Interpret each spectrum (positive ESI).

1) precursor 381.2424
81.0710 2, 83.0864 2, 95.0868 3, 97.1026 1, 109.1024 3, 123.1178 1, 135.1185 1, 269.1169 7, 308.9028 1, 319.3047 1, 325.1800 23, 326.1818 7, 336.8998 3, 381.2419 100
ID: Losses from the precursor: C4H8 to 325.1800. Fragments with one fitting formula: 123.1178 C9H15+, 83.0864 C6H11+. RT = 5.7 min

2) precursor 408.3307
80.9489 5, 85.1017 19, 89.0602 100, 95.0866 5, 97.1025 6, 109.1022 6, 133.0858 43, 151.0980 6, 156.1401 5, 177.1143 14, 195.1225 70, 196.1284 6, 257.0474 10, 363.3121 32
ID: [M+NH4]+ of C21H42O6; a weak lead is 2-[2-[2-(2-dodecoxyethoxy)ethoxy]ethoxy]ethyl formate, CCCCCCCCCCCCOCCOCCOCCOCCOC=O or something close to it. Likely class: Carboxylic acids and derivatives. RT = 5.7 min.
Structure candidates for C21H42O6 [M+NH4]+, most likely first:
- 2-[2-[2-(2-dodecoxyethoxy)ethoxy]ethoxy]ethyl formate, CCCCCCCCCCCCOCCOCCOCCOCCOC=O: 0.54
- other: 0.46
Assigned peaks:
- 363.3121 C20H43O5+ (loss of CH3NO)
- 195.1225 C8H19O5+
- 109.1022 C8H13+
- 95.0866 C7H11+
- 85.1017 C6H13+

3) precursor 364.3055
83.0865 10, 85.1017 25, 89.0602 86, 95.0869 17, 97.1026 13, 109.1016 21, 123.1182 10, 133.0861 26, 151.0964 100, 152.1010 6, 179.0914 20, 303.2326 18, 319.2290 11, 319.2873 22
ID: [M+NH4]+ of C19H38O5; a weak lead is 2-[2-(2-dodecoxyethoxy)ethoxy]ethyl formate, CCCCCCCCCCCCOCCOCCOCCOC=O or something close to it. RT = 5.7 min.
Structure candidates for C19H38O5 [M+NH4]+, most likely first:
- 2-[2-(2-dodecoxyethoxy)ethoxy]ethyl formate, CCCCCCCCCCCCOCCOCCOCCOC=O: 0.59
- other: 0.41
Assigned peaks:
- 179.0914 C7H15O5+
- 151.0964 C6H15O4+
- 109.1016 C8H13+
- 85.1017 C6H13+
- 83.0865 C6H11+

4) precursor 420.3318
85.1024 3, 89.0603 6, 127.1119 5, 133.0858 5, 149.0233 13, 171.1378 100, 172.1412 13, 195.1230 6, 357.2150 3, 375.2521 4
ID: Likely Triethylene glycol bis(2-ethylhexanoate), CCCCC(CC)C(=O)OCCOCCOCCOC(=O)C(CC)CCCC (C22H42O6, [M+NH4]+). A better scan would help confirm this. RT = 5.7 min.
Structure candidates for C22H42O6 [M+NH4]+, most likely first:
- Triethylene glycol bis(2-ethylhexanoate), CCCCC(CC)C(=O)OCCOCCOCCOC(=O)C(CC)CCCC: 0.80
- other: 0.20
Assigned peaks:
- 195.1230 C8H19O5+
- 171.1378 C10H19O2+ (*CCOC(=O)C(CC)CCCC)
- 127.1119 C8H15O+ (*C(=O)C(CC)CCCC)

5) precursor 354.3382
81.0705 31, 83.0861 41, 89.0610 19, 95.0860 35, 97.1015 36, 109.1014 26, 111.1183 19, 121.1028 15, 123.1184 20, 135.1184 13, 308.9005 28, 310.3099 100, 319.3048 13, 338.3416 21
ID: Fragments with one fitting formula: 109.1014 C8H13+, 97.1015 C7H13+, 95.0860 C7H11+, 83.0861 C6H11+, 81.0705 C6H9+. RT = 5.7 min

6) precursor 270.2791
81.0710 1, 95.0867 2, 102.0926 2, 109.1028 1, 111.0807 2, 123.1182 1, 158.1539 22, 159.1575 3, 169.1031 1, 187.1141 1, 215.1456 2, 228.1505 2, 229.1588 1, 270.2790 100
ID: C17H36NO+; most likely C17H35NO as [M+H]+. No structure assigned. RT = 5.8 min.
Structure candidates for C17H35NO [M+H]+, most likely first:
- N-octylnonanamide, CCCCCCCCNC(=O)CCCCCCCC: 0.27
- 7-methyl-N-octyloctanamide, CCCCCCCCNC(=O)CCCCCC(C)C: 0.04
- other: 0.69
Assigned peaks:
- 270.2790 precursor
- 158.1539 C9H20NO+
- 123.1182 C9H15+
- 111.0807 C7H11O+
- 102.0926 C5H12NO+
- 95.0867 C7H11+
- 81.0710 C6H9+

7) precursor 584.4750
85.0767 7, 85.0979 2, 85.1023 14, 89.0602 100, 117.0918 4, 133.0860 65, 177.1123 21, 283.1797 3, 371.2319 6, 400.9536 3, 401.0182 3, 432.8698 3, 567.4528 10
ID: [M+NH4]+ of C30H62O9; a weak lead is CCCCCCCCCCCCCCOCCOCCOCCOCCOCCOCCOCCOCCO or something close to it. Likely class: Organooxygen compounds. RT = 5.8 min.
Structure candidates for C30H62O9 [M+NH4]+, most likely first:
- CCCCCCCCCCCCCCOCCOCCOCCOCCOCCOCCOCCOCCO: 0.63
- other: 0.37
Assigned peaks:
- 177.1123 C8H17O4+
- 133.0860 C6H13O3+
- 89.0602 C4H9O2+
- 85.1023 C6H13+

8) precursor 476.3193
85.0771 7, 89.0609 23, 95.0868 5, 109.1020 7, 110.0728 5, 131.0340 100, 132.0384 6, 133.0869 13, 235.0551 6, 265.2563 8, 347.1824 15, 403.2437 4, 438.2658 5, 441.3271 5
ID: Tentative composition C22H47NNaO8+. Another ion of the same compound would help confirm this. RT = 5.8 min.
Assigned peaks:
- 133.0869 C6H13O3+
- 131.0340 C5H7O4+
- 109.1020 C8H13+
- 95.0868 C7H11+
- 89.0609 C4H9O2+

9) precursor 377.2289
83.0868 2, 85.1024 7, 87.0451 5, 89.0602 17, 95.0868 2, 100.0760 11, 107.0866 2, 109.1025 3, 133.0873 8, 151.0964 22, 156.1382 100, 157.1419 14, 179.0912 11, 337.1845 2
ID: Tentative composition C20H34NaO5+. Another ion of the same compound would help confirm this. Some main peaks are unassigned, so the spectrum may be mixed. RT = 5.8 min

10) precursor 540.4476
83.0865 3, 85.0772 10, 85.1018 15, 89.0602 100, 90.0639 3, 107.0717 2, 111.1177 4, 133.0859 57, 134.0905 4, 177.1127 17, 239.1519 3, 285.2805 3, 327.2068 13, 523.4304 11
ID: [M+NH4]+ of C28H58O8; a weak lead is CCCCCCCCCCCCCCOCCOCCOCCOCCOCCOCCOCCO or something close to it. Likely class: Organooxygen compounds. RT = 5.8 min.
Structure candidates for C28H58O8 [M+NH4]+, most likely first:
- CCCCCCCCCCCCCCOCCOCCOCCOCCOCCOCCOCCO: 0.58
- other: 0.42
Assigned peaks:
- 85.1018 C6H13+

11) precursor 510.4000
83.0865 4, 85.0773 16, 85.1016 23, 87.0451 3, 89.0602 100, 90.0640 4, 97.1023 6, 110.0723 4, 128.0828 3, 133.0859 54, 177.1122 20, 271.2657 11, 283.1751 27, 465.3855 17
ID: C26H56NO8+; most likely C26H52O8 as [M+NH4]+. No structure assigned. A better scan would help confirm this. RT = 5.8 min.
Structure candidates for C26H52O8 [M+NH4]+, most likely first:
- CCCCCCCCCCCCCCOCCOCCOCCOCCOCCOCC(=O)O: 0.10
- other: 0.90
Assigned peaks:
- 283.1751 C12H27O7+
- 177.1122 C8H17O4+
- 133.0859 C6H13O3+
- 97.1023 C7H13+
- 89.0602 C4H9O2+
- 85.1016 C6H13+

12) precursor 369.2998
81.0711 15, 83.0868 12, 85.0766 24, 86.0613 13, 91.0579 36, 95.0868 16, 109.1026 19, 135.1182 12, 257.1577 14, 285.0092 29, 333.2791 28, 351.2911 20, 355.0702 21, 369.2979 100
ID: Losses from the precursor: H2O to 351.2911, 2 H2O to 333.2791. Fragments with one fitting formula: 85.0766 C4H9N2+. RT = 5.8 min

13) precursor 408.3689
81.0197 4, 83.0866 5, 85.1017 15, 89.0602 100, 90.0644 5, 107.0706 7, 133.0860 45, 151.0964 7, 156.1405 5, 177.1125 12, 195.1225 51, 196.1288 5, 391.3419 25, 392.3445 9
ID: [M+NH4]+ of C22H46O5; a weak lead is 2-[2-[2-(2-tetradecoxyethoxy)ethoxy]ethoxy]ethanol, CCCCCCCCCCCCCCOCCOCCOCCOCCO or something close to it. Likely class: Organooxygen compounds. RT = 5.8 min.
Structure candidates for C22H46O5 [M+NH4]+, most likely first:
- 2-[2-[2-(2-tetradecoxyethoxy)ethoxy]ethoxy]ethanol, CCCCCCCCCCCCCCOCCOCCOCCOCCO: 0.69
- other: 0.31
Assigned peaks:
- 391.3419 C22H47O5+ (loss of NH3)
- 195.1225 C8H19O5+
- 151.0964 C6H15O4+
- 107.0706 C4H11O3+
- 85.1017 C6H13+
- 83.0866 C6H11+

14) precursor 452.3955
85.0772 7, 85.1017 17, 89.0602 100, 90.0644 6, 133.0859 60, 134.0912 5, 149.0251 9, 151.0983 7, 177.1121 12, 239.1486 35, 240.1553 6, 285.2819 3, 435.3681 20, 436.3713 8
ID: [M+NH4]+ of C24H50O6; a weak lead is CCCCCCCCCCCCCCOCCOCCOCCOCCOCCO or something close to it. RT = 5.8 min.
Structure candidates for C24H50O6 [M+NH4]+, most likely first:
- CCCCCCCCCCCCCCOCCOCCOCCOCCOCCO: 0.55
- other: 0.45
Assigned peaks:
- 435.3681 C24H51O6+ (loss of NH3)
- 239.1486 C10H23O6+
- 85.1017 C6H13+

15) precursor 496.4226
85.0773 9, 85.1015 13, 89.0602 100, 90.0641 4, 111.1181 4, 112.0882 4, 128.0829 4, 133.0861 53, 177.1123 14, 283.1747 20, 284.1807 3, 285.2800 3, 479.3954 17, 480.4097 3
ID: [M+NH4]+ of C26H54O7; a weak lead is 3,6,9,12,15,18-Hexaoxadotriacontan-1-ol, CCCCCCCCCCCCCCOCCOCCOCCOCCOCCOCCO or something close to it. Likely class: Organooxygen compounds. RT = 5.8 min.
Structure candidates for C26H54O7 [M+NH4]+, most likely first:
- 3,6,9,12,15,18-Hexaoxadotriacontan-1-ol, CCCCCCCCCCCCCCOCCOCCOCCOCCOCCOCCO: 0.58
- other: 0.42
Assigned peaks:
- 479.3954 C26H55O7+ (loss of NH3)
- 283.1747 C12H27O7+
- 111.1181 C8H15+
- 85.1015 C6H13+

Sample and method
MS platform: Orbitrap (Q-Exactive)
Study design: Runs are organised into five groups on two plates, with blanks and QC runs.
Run type: blank
